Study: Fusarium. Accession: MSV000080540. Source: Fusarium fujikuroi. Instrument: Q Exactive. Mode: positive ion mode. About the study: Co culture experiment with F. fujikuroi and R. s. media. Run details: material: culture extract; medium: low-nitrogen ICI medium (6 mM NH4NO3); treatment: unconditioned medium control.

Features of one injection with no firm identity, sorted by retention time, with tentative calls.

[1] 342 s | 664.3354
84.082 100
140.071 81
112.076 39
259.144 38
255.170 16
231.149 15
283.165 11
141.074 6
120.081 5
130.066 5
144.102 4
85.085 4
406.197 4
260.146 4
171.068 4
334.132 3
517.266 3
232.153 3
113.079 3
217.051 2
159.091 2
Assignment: Low-mass fragments fit 120.081 C8H10N+, 84.082 C5H10N+. No formula scored well. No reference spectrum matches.

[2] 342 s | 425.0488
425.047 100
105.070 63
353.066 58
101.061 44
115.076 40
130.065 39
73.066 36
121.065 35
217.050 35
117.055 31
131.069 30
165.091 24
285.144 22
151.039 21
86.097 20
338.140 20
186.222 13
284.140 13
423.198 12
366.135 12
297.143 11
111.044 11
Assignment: Low-mass fragments fit 130.065 C9H8N+, 117.055 C5H9O3+, 105.070 C8H9+, 101.061 C5H9O2+, 86.097 C5H12N+, 73.066 C4H9O+. No formula scored well. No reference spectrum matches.

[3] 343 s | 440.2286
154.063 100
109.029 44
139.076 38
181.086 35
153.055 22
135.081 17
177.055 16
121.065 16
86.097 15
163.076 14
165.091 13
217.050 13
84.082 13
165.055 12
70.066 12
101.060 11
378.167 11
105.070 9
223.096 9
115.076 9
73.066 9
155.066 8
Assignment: Candidate ion formulas, none certain: C22H34NO8+ 0.52. Assuming C22H34NO8+: peaks explained: 217.050 C12H9O4+, 181.086 C10H13O3+, 177.055 C10H9O3+, 165.091 C10H13O2+, 165.055 C9H9O3+, 163.076 C10H11O2+, 153.055 C8H9O3+, 139.076 C8H11O2+, 135.081 C9H11O+, 121.065 C8H9O+, 115.076 C6H11O2+, 109.029 C6H5O2+, 105.070 C8H9+, 101.060 C5H9O2+, 73.066 C4H9O+. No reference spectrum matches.

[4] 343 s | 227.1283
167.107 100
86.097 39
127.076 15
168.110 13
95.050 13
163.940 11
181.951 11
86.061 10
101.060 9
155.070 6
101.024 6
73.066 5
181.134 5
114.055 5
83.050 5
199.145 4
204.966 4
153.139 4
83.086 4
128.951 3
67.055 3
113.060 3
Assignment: Losses from the precursor: C2H4O2 to 167.107. Low-mass fragments fit 101.060 C5H9O2+, 101.024 C4H5O3+, 95.050 C6H7O+, 86.097 C5H12N+, 73.066 C4H9O+. No formula scored well. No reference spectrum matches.

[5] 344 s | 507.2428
117.055 100 C5H9O3+
196.061 46
507.241 27 C27H39O7S+ (precursor)
89.043 20 C4H9S+
191.107 17 C12H15O2+
135.081 17 C9H11O+
154.050 15
173.096 11 C12H13O+
336.160 9
126.056 7
118.059 6
159.118 6 C12H15+
185.134 6 C14H17+
217.050 5 C12H9O4+
101.061 5 C5H9O2+
354.173 4
198.077 4
105.071 4 C8H9+
251.129 4
367.323 4
197.065 4
86.097 4
Assignment: Ion formula probably C27H39O7S+.
Chance of each structure for C27H38O7S [M+H]+: CSCCCOCC(O)COc1ccc(C(C)(C)c2ccc(OCC(O)COC(C)=O)cc2)cc1 (in silico) (15%); other (85%)

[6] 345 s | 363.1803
165.091 100 C10H13O2+
164.083 47 C10H12O2+•
139.076 24 C8H11O2+
181.086 21 C10H13O3+
166.095 12
105.071 12 C8H9+
109.029 10 C6H5O2+
136.089 6
135.117 6 C10H15+
203.180 6 C15H23+
135.081 6 C9H11O+
163.076 6 C10H11O2+
121.065 5 C8H9O+
182.093 5
301.143 5 C18H21O4+ (C2H6O2 lost)
115.076 5 C6H11O2+
183.103 5 C10H15O3+
153.055 4 C8H9O3+
127.040 3
101.060 3
207.102 3
161.132 2
Assignment: Ion formula probably C20H27O6+. The call may need more than this one scan.

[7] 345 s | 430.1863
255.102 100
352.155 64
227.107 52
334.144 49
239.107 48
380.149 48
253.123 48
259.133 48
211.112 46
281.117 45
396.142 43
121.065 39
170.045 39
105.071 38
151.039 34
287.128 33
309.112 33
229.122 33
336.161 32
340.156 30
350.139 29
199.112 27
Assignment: Reads as calcium adduct ion (CaC16H37NO7Cl+).

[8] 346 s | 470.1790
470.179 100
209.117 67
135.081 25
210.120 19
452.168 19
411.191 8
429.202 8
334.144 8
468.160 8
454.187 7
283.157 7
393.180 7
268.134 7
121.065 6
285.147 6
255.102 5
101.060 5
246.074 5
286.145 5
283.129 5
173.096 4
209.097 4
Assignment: Low-mass fragments fit 121.065 C8H9O+, 101.060 C5H9O2+. No formula scored well. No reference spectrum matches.

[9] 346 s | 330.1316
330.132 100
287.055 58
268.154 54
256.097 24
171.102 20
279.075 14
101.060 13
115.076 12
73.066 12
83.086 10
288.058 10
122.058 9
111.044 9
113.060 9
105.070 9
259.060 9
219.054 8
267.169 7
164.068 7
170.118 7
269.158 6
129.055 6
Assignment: Low-mass fragments fit 129.055 C6H9O3+, 105.070 C8H9+, 101.060 C5H9O2+, 83.086 C6H11+, 73.066 C4H9O+. No formula scored well. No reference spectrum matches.

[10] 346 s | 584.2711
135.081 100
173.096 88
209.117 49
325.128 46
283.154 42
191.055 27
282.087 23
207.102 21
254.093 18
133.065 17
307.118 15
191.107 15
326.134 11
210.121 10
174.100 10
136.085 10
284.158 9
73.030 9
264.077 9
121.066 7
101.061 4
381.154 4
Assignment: Low-mass fragments fit 121.066 C8H9O+, 73.030 C3H5O2+. No formula scored well. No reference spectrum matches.

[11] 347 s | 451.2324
209.118 100 C12H17O3+ from *C(C)(C)c1ccc(OCC(O)CO)cc1
135.081 59 C9H11O+
196.061 18
183.063 14
210.121 11
173.096 10 C12H13O+
181.086 10 C10H13O3+
283.155 10 C15H23O5+ from *C(C)(C)c1ccc(OCC(O)COCC(O)CO)cc1
101.060 7 C5H9O2+
165.091 7 C10H13O2+
139.076 7 C8H11O2+
109.029 6 C6H5O2+
90.092 6
136.084 6
159.117 6 C12H15+
121.065 5 C8H9O+
211.112 5 C15H15O+
161.096 5 C11H13O+
137.060 5 C8H9O2+
105.070 5 C8H9+
187.112 5 C13H15O+
153.054 5 C8H9O3+
Assignment: [M+H]+ of C24H34O8, probably CC(C)(c1ccc(OCC(O)CO)cc1)c1ccc(OCC(O)COCC(O)CO)cc1.
Chance of each structure for C24H34O8 [M+H]+: CC(C)(c1ccc(OCC(O)CO)cc1)c1ccc(OCC(O)COCC(O)CO)cc1 (74%); other (26%)

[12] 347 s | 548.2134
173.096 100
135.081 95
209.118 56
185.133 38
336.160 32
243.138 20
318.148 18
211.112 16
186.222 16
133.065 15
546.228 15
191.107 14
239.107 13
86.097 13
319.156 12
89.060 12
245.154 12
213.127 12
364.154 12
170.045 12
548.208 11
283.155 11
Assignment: Low-mass fragments fit 89.060 C4H9O2+, 86.097 C5H12N+. Candidate ion formulas, none certain: C27H34NO11+ 0.30. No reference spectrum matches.

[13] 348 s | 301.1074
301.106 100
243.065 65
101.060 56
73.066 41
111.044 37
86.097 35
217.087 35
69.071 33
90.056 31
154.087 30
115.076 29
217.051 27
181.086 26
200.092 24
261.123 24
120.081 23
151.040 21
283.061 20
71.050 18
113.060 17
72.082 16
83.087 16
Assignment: Low-mass fragments fit 120.081 C8H10N+, 115.076 C6H11O2+, 113.060 C6H9O2+, 101.060 C5H9O2+, 90.056 C3H8NO2+, 86.097 C5H12N+, 83.087 C6H11+, 73.066 C4H9O+, 72.082 C4H10N+, 71.050 C4H7O+, 69.071 C5H9+. No formula scored well. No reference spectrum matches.

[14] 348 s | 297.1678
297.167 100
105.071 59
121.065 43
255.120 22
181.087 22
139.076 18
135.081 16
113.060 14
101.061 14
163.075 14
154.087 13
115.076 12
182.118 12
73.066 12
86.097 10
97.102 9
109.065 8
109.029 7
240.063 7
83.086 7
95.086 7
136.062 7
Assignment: Low-mass fragments fit 113.060 C6H9O2+, 105.071 C8H9+, 101.061 C5H9O2+, 97.102 C7H13+, 95.086 C7H11+, 86.097 C5H12N+, 83.086 C6H11+, 73.066 C4H9O+. No formula scored well. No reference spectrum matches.

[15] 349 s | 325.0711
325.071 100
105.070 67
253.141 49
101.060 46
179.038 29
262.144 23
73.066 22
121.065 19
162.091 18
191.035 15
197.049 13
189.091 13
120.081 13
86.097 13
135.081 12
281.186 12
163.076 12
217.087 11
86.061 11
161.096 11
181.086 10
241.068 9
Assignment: Low-mass fragments fit 120.081 C8H10N+, 105.070 C8H9+, 101.060 C5H9O2+, 86.097 C5H12N+, 86.061 C4H8NO+, 73.066 C4H9O+. No formula scored well. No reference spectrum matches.

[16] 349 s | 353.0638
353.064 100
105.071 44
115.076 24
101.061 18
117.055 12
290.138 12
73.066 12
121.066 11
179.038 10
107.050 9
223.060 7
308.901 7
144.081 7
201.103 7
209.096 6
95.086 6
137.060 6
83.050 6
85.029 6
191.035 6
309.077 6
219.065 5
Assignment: Losses from the precursor: CO2 to 309.077. Low-mass fragments fit 144.081 C10H10N+, 121.066 C8H9O+, 117.055 C5H9O3+, 107.050 C7H7O+, 105.071 C8H9+, 101.061 C5H9O2+, 95.086 C7H11+, 85.029 C4H5O2+, 83.050 C5H7O+, 73.066 C4H9O+. No formula scored well. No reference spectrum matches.

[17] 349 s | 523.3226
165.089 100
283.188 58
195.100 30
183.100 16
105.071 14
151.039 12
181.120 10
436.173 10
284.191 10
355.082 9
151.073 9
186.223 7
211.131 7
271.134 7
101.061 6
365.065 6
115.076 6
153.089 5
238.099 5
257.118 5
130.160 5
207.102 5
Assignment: Low-mass fragments fit 115.076 C6H11O2+, 105.071 C8H9+, 101.061 C5H9O2+. No formula scored well. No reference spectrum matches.

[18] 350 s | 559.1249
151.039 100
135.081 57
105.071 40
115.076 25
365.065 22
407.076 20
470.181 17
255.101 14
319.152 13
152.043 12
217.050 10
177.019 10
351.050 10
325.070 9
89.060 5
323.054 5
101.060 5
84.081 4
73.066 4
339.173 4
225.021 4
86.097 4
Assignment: Low-mass fragments fit 115.076 C6H11O2+, 105.071 C8H9+, 89.060 C4H9O2+. No formula scored well. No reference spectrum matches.

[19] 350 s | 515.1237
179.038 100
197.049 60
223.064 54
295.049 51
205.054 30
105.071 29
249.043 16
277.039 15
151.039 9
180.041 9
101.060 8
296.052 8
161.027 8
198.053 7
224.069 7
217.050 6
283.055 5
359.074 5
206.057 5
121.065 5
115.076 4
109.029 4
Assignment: Low-mass fragments fit 105.071 C8H9+, 101.060 C5H9O2+. No formula scored well. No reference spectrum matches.

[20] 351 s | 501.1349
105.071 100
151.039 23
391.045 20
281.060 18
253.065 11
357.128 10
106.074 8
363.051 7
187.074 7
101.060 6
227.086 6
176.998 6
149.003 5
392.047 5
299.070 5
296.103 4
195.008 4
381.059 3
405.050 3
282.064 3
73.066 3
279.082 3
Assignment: Low-mass fragments fit 105.071 C8H9+, 101.060 C5H9O2+. No formula scored well. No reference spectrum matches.

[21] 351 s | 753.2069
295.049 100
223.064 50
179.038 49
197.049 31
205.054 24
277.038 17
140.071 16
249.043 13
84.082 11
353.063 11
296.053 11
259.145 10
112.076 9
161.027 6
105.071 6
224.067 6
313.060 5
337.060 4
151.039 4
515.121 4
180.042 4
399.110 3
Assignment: Low-mass fragments fit 112.076 C6H10NO+, 105.071 C8H9+, 84.082 C5H10N+. Candidate ion formulas, none certain: C24H42N4O21P+ 0.14. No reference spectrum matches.

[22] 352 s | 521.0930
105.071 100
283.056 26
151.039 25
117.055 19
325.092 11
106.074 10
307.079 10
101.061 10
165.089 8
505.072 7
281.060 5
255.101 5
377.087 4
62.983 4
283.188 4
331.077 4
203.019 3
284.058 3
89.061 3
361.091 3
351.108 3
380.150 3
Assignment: Low-mass fragments fit 117.055 C5H9O3+, 105.071 C8H9+, 101.061 C5H9O2+. No formula scored well. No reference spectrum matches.
